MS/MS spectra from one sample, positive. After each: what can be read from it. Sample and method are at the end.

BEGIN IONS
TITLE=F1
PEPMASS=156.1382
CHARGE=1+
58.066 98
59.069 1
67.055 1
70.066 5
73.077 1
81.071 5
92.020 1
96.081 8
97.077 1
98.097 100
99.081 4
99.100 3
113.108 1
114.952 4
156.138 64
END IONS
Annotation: C9H18NO+; most likely C9H17NO as [M+H]+. No structure assigned. Observed at 8.6 min.
Peaks:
- m/z 58.066 C3H8N+ loss of C6H10O
- m/z 70.066 C4H8N+ loss of C5H10O
- m/z 81.071 C6H9+ loss of C3H9NO
- m/z 96.081 C6H10N+ loss of C3H8O
- m/z 98.097 C6H12N+ loss of C3H6O
- m/z 99.081 C6H11O+ loss of C3H7N
- m/z 156.138 C9H18NO+ (precursor)
Ranked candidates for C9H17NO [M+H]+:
- Triacetonamine, CC1(C)CC(=O)CC(C)(C)N1: 0.33
- none of these: 0.67

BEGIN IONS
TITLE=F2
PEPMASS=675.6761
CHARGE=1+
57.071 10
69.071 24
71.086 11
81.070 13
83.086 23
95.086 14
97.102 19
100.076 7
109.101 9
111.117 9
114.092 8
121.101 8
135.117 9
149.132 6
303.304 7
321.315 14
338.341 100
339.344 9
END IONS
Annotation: Ion formula C44H87N2O2+; adduct and structure open. Observed at 8.6 min.

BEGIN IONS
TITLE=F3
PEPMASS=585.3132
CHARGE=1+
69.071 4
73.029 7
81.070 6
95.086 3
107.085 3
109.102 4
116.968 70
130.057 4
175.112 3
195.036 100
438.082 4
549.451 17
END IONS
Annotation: Small ions: 81.070 C6H9+, 73.029 C3H5O2+. No confident formula. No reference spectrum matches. Observed at 8.6 min.

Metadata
Organism: Homo sapiens
Acquired on: Q-Exactive MS
Study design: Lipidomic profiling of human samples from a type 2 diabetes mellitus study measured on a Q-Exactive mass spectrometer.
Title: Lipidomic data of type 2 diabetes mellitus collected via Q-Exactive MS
